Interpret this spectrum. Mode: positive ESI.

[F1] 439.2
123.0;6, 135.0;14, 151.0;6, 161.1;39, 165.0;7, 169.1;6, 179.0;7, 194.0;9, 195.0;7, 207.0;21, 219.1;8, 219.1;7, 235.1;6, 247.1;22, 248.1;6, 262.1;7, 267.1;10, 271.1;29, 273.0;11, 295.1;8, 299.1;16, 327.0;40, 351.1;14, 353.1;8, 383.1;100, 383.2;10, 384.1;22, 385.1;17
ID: Best ion formula, uncertain: C25H27O7+. Retention 3.9 min.
Chance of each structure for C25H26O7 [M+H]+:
- Broussonol E, CC(C)=CCc1cc(-c2oc3cc(O)c(CC=C(C)C)c(O)c3c(=O)c2O)cc(O)c1O 0.14
- Broussonol D, CC(C)=CCc1cc(-c2oc3c(CC=C(C)C)c(O)cc(O)c3c(=O)c2O)cc(O)c1O 0.03
- other 0.83

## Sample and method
Acquired on: Maxis II HD Bruker q-TOF
This injection: run type: standard
Title: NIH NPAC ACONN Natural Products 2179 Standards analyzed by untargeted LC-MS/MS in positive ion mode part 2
